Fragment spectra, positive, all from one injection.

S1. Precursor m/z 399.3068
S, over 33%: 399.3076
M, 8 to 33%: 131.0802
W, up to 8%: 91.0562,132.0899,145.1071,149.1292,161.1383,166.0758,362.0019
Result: Tentative composition C26H40NO2+. The selected precursor is its M+1 isotope peak. It comes off at 422 s.

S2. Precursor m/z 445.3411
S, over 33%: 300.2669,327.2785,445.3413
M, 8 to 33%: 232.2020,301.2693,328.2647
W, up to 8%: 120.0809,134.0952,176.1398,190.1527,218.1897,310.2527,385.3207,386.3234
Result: Low-mass fragments fit 134.0952 C9H12N+, 120.0809 C8H10N+. Tentative formulas, best first: C27H45N2O3+, score 0.46. It comes off at 229 s.

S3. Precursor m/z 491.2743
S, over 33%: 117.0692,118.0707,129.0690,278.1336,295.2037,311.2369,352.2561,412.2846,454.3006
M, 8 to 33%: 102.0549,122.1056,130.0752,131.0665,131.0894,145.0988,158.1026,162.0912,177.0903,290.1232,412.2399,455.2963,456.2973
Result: Assigned ions: 311.2369 C22H31O+, 295.2037 C21H27O+, 290.1232 C12H20NO7+, 177.0903 C11H13O2+, 129.0690 C10H9+, 117.0692 C9H9+. Tentative composition C26H39N2O7+. It comes off at 374 s.

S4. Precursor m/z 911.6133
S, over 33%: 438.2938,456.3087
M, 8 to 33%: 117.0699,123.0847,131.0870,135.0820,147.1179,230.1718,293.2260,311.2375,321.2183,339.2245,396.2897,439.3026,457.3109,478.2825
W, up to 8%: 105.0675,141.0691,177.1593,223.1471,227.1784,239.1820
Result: Possibly a dimer of the ion at 456.3087. Low-mass fragments fit 141.0691 C11H9+, 117.0699 C9H9+. It comes off at 370 s.

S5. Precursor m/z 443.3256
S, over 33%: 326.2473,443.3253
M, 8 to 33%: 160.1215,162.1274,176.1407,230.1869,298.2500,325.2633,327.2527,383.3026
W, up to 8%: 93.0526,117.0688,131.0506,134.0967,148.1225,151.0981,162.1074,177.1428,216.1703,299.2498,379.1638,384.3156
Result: Mass differences fit C2H4O2 to 383.3026. Assigned ions: 383.3026 C25H39N2O+, 326.2473 C22H32NO+, 325.2633 C22H33N2+, 162.1274 C11H16N+, 134.0967 C9H12N+, 117.0688 C9H9+. Tentative composition C27H43N2O3+. It comes off at 213 s.

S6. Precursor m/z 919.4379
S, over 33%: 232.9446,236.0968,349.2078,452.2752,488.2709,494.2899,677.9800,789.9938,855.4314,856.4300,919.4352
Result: Ion C46H68KN6O9S+, likely [M+K]+ of C46H68N6O9S; structure open. Another ion of the same compound would help confirm this. It comes off at 311 s.

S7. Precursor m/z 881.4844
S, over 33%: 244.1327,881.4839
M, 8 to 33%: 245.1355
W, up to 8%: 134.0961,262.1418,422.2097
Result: Assigned ions: 244.1327 C15H18NO2+, 134.0961 C9H12N+. [M+H]+ of C46H68N6O9S; a weak lead is Carriebowmide, CCCC1NC(=O)C(C)NC(=O)C(CC(C)C)N(C)C(=O)C(Cc2ccccc2)NC(=O)C(CC[S+](C)[O-])NC(=O)C(Cc2ccccc2)N(C)C(=O)C(C(C)C)OC(=O)C1C or something close to it. Likely class: Peptidomimetics. It comes off at 308 s.
Chance of each structure for C46H68N6O9S [M+H]+: Carriebowmide, CCCC1NC(=O)C(C)NC(=O)C(CC(C)C)N(C)C(=O)C(Cc2ccccc2)NC(=O)C(CC[S+](C)[O-])NC(=O)C(Cc2ccccc2)N(C)C(=O)C(C(C)C)OC(=O)C1C: 0.41; none of these: 0.59

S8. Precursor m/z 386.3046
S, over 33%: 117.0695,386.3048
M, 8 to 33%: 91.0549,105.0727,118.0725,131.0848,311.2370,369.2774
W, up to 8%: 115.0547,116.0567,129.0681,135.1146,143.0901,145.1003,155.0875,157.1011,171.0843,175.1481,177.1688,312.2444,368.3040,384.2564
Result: Mass differences fit NH3 to 369.2774. Tentative formulas, best first: C25H40NO2+, score 0.84. The first would be C25H39NO2 as [M+H]+. Assuming C25H40NO2+: main product ions: 369.2774 C25H37O2+, 131.0848 C10H11+, 117.0695 C9H9+. It comes off at 429 s.

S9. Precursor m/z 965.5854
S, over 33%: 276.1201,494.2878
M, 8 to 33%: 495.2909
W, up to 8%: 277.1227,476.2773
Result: Tentative composition C56H82N2NaO10+. It comes off at 384 s.

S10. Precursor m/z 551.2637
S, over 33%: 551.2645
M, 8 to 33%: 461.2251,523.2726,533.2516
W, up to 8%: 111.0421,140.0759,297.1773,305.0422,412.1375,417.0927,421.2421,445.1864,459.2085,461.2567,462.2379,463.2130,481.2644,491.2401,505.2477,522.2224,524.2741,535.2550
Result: Mass differences fit H2O to 533.2516, C2H4O2 to 491.2401. It comes off at 404 s.

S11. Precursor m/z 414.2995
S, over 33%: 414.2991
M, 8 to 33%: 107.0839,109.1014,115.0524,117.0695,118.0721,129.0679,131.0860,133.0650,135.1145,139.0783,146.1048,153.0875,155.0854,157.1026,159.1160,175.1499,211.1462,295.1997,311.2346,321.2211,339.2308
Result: Peaks explained: 339.2308 C23H31O2+, 133.0650 C9H9O+, 131.0860 C10H11+, 117.0695 C9H9+. Tentative composition C26H40NO3+. It comes off at 289 s.

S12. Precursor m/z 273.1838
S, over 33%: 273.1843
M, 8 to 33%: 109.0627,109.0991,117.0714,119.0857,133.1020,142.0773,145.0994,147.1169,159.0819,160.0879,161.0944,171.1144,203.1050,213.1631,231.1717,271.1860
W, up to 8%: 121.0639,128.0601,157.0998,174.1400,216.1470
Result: Mass differences fit C2H4O2 to 213.1631. Main product ions: 213.1631 C16H21+, 203.1050 C13H15O2+. Tentative composition C18H25O2+. It comes off at 198 s.

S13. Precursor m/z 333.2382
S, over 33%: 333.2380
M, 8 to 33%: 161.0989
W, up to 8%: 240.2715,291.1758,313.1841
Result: Tentative composition C19H34NaO3+. Another ion of the same compound would help confirm this. It comes off at 449 s.

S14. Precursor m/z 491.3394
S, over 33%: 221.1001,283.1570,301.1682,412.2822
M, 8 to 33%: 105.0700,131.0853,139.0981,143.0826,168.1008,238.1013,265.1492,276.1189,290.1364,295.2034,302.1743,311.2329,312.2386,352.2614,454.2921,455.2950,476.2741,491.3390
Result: Low-mass fragments fit 131.0853 C10H11+, 105.0700 C8H9+. It comes off at 377 s.

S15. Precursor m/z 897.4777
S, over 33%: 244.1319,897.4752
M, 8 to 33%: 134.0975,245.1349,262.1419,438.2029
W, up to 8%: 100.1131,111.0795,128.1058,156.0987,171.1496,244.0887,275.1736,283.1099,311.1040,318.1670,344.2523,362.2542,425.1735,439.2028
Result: [M+H]+ of C46H68N6O10S; a weak lead is carriebowmide sulfone, CCCC1NC(=O)C(C)NC(=O)C(CC(C)C)N(C)C(=O)C(Cc2ccccc2)NC(=O)C(CCS(C)(=O)=O)NC(=O)C(Cc2ccccc2)N(C)C(=O)C(C(C)C)OC(=O)C1C or something close to it. Likely class: Peptidomimetics. It comes off at 346 s.
Chance of each structure for C46H68N6O10S [M+H]+: carriebowmide sulfone, CCCC1NC(=O)C(C)NC(=O)C(CC(C)C)N(C)C(=O)C(Cc2ccccc2)NC(=O)C(CCS(C)(=O)=O)NC(=O)C(Cc2ccccc2)N(C)C(=O)C(C(C)C)OC(=O)C1C: 0.35; none of these: 0.65

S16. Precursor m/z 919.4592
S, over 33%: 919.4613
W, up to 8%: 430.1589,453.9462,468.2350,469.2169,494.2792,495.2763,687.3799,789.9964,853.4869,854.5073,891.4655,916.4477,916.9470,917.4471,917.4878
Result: Mass differences fit CO to 891.4655. Tentative composition C46H68N6NaO10S+. Another ion of the same compound would help confirm this. It comes off at 346 s.

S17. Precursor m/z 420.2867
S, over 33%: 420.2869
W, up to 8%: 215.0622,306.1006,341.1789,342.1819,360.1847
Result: Tentative composition C26H39NNaO2+. Another ion of the same compound would help confirm this. It comes off at 425 s.

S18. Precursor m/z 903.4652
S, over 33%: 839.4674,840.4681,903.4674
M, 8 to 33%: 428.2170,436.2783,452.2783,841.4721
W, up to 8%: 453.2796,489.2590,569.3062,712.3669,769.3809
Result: Ion C46H68N6NaO9S+, likely [M+Na]+ of C46H68N6O9S; structure open. It comes off at 306 s.

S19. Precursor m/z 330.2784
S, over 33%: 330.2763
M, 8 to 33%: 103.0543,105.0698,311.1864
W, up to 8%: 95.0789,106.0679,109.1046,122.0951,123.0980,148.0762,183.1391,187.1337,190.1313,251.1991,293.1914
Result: Fragments: 122.0951 C8H12N+, 105.0698 C8H9+, 103.0543 C8H7+. Ion C22H36NO+, likely [M+H]+ of C22H35NO; structure open. It comes off at 445 s.

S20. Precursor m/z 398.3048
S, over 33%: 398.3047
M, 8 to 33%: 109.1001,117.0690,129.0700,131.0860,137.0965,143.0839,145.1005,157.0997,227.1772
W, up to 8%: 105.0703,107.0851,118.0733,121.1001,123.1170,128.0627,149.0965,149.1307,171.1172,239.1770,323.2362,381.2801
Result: Assigned ions: 157.0997 C12H13+, 145.1005 C11H13+, 131.0860 C10H11+, 129.0700 C10H9+, 117.0690 C9H9+, 109.1001 C8H13+. Tentative composition C26H40NO2+. It comes off at 425 s.

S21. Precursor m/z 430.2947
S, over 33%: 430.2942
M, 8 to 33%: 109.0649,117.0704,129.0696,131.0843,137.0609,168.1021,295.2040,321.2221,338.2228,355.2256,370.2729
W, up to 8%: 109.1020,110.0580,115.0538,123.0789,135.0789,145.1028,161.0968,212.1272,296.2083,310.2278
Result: Mass differences fit C2H4O2 to 370.2729. Fragments: 295.2040 C21H27O+, 168.1021 C9H14NO2+, 117.0704 C9H9+. Tentative composition C26H40NO4+. It comes off at 320 s.

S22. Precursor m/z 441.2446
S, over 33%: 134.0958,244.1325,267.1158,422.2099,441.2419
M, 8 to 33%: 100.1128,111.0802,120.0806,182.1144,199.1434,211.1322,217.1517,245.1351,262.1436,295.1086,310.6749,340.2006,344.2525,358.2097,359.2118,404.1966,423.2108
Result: Low-mass fragments fit 134.0958 C9H12N+, 120.0806 C8H10N+, 111.0802 C7H11O+. Commonly read as 120.0806 (phenylalanine immonium), though other structures fit. It comes off at 309 s.

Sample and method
Species: Alcyonacea (coral)
MS platform: maXis 4G
Preparation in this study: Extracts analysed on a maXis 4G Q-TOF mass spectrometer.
Method: maXis 4G, LC-MS/MS
Material: coral extract
Data set: SIO coral
Repository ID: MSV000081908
